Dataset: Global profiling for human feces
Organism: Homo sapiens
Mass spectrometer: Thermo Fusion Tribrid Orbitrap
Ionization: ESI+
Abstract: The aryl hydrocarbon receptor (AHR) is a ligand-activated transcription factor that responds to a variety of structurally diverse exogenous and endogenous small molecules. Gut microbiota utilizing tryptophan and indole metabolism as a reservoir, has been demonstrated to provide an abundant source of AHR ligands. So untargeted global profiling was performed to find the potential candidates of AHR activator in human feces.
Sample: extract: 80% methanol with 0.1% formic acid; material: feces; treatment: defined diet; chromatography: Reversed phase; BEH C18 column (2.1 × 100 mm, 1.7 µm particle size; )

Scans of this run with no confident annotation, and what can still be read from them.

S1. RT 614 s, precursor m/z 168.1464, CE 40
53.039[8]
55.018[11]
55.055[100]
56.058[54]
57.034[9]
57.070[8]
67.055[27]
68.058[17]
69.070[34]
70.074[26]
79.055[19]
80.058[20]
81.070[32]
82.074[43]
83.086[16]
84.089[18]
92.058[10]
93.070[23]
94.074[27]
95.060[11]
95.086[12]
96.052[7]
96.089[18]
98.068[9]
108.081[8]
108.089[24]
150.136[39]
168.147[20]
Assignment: Composition C11H19O+; not identified further. The selected precursor is its M+1 isotope peak.

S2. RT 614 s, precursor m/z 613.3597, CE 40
120.081[5] C8H10N+
138.092[5] C8H12NO+
180.102[100] C10H14NO2+
Assignment: Best ion formula, uncertain: C33H49N4O7+.

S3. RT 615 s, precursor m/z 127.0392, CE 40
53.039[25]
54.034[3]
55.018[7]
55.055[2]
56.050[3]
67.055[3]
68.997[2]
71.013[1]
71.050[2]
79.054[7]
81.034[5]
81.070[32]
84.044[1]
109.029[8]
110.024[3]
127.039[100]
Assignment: Composition C6H7O3+; not identified further.

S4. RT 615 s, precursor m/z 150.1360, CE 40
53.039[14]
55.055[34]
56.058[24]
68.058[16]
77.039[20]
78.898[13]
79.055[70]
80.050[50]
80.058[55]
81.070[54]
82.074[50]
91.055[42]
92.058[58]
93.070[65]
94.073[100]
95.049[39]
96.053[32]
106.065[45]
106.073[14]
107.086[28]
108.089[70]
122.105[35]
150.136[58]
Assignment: Composition C11H17+; not identified further. The selected precursor is its M+1 isotope peak.

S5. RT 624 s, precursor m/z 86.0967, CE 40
56.050[14] C3H6N+ loss of C2H6
57.058[9]
64.039[6]
69.034[11]
69.070[12] C5H9+ loss of NH3
71.958[6]
84.072[8]
86.097[100] precursor
Assignment: Tentatively Piperidine, C1CCNCC1 (C5H11N, [M+H]+). This scan alone may not settle the call.
Chance of each structure for C5H11N [M+H]+: 54% Piperidine, C1CCNCC1; 4% Cyclopentylamine, NC1CCCC1; 42% something else

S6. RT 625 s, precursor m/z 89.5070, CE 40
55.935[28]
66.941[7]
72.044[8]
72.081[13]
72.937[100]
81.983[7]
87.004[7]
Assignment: No formula scored well. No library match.

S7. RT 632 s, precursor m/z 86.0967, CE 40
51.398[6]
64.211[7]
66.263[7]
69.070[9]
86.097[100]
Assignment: Composition C5H12N+; not identified further. This scan alone may not settle the call.

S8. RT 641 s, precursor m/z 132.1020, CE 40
69.070[10] C5H9+ loss of CH5NO2
86.097[100] C5H12N+ loss of CH2O2
Assignment: [M+H]+ of C6H13NO2; a weak lead is Isoleucine, CCC(C)C(N)C(=O)O or something close to it.
Chance of each structure for C6H13NO2 [M+H]+: 26% Isoleucine, CCC(C)C(N)C(=O)O; 9% Leucine, CC(C)CC(N)C(=O)O; 3% Norleucine, CCCCC(N)C(=O)O; 62% something else

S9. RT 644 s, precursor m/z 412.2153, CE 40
55.055[66] C4H7+
67.055[83] C5H7+
70.066[56] C4H8N+
79.055[59] C6H7+
81.070[90] C6H9+
86.006[60] C3H4NS+
91.055[48] C7H7+
93.070[100] C7H9+
95.086[37] C7H11+
105.070[56] C8H9+
119.085[50] C9H11+
148.079[36] C6H14NOS+
337.902[41]
Assignment: Best ion formula, uncertain: C21H34NO5S+.

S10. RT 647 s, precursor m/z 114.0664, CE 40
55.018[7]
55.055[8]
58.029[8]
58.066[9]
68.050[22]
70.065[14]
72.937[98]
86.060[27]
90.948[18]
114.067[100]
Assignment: Best ion formula, uncertain: C4H8N3O+. The spectrum may be mixed.

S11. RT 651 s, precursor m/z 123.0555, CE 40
51.023[8] C4H3+ loss of C2H4N2O
53.039[26] C4H5+ loss of C2H2N2O
55.055[5] C4H7+ loss of C2N2O
67.055[7] C5H7+ loss of CN2O
77.039[4]
78.034[9] C5H4N+ loss of CH3NO
79.055[7]
80.050[100] C5H6N+ loss of HNCO
81.045[4] C4H5N2+ loss of C2H2O
81.070[10]
95.049[12]
96.045[35] C5H6NO+ loss of HCN
123.055[75] precursor
Assignment: [M+H]+ of C6H6N2O; probably Nicotinamide, NC(=O)c1cccnc1 or a near isomer. Likely class: Pyridines and derivatives.
Chance of each structure for C6H6N2O [M+H]+: 46% Nicotinamide, NC(=O)c1cccnc1; 54% something else

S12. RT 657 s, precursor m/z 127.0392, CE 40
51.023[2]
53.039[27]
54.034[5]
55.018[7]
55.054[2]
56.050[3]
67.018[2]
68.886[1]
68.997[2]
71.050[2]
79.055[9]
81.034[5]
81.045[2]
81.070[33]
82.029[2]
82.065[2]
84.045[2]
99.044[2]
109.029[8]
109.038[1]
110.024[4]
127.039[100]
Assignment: Composition C6H7O3+; not identified further.

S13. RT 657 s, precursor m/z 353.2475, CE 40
55.055[52] C4H7+
67.054[20] C5H7+
81.070[42] C6H9+
83.086[25] C6H11+
85.065[27] C5H9O+
91.055[25] C7H7+
93.070[40] C7H9+
95.086[64] C7H11+
105.071[20] C8H9+
107.086[23] C8H11+
109.100[20]
117.958[20]
119.086[18] C9H11+
131.086[26] C10H11+
143.085[100] C11H11+
145.102[29] C11H13+
155.086[32] C12H11+
157.101[46] C12H13+
159.117[24] C12H15+
169.102[30] C13H13+
171.117[28] C13H15+
181.103[22]
183.117[28] C14H15+
202.079[28]
235.149[30] C18H19+
279.751[19]
Assignment: Best ion formula, uncertain: C24H33O2+.

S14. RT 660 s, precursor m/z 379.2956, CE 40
55.055[14] C4H7+
67.055[51] C5H7+
69.070[15] C5H9+
70.065[6] C4H8N+
72.081[100] C4H10N+
79.055[15] C6H7+
81.070[48] C6H9+
91.054[13] C7H7+
93.070[10] C7H9+
95.050[7] C6H7O+
95.086[14] C7H11+
105.070[14] C8H9+
107.085[6] C8H11+
109.102[7] C8H13+
117.070[7] C9H9+
119.086[10] C9H11+
123.117[5] C9H15+
129.070[10] C10H9+
135.080[8] C9H11O+
143.086[11] C11H11+
147.081[19] C10H11O+
157.101[8] C12H13+
163.075[10] C10H11O2+
175.076[12] C11H11O2+
175.112[8] C12H15O+
199.114[6]
202.078[8]
224.836[5]
Assignment: Best ion formula, uncertain: C22H39N2O3+. This scan alone may not settle the call.

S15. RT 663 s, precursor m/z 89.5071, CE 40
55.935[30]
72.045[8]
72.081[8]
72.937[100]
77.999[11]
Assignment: No formula scored well. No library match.

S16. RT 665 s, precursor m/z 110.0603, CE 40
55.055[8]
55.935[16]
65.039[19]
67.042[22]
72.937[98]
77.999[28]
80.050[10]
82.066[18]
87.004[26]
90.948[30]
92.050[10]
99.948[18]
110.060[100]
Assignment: Best ion formula, uncertain: C6H8NO+. Some main peaks are unassigned, so the spectrum may be mixed.

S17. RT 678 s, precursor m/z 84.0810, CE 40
56.050[67] C3H6N+ loss of C2H4
57.706[5]
61.381[6]
68.410[5]
69.245[6]
84.081[100] precursor
Assignment: Ion C5H10N+, likely [M+H]+ of C5H9N; structure open. This scan alone may not settle the call.
Chance of each structure for C5H9N [M+H]+: 33% Pentanenitrile, CCCCC#N; 7% 2-Methylbutyronitrile, CCC(C)C#N; 4% 1,2,3,6-Tetrahydropyridine, C1=CCNCC1; 56% something else

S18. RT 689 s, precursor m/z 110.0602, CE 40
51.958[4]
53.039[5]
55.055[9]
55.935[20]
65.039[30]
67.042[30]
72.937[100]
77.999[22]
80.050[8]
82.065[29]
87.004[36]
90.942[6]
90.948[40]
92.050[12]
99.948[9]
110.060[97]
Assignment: Best ion formula, uncertain: C6H8NO+. Some main peaks are unassigned, so the spectrum may be mixed.

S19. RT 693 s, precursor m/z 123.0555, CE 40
51.023[7] C4H3+ loss of C2H4N2O
53.039[27] C4H5+ loss of C2H2N2O
67.054[6] C5H7+ loss of CN2O
77.039[5]
78.034[10] C5H4N+ loss of CH3NO
79.054[6]
80.050[100] C5H6N+ loss of HNCO
81.045[5] C4H5N2+ loss of C2H2O
81.070[9]
95.050[12]
96.045[33] C5H6NO+ loss of HCN
123.056[73] precursor
Assignment: [M+H]+ of C6H6N2O; probably Nicotinamide, NC(=O)c1cccnc1 or a near isomer. Likely class: Pyridines and derivatives.
Chance of each structure for C6H6N2O [M+H]+: 46% Nicotinamide, NC(=O)c1cccnc1; 54% something else
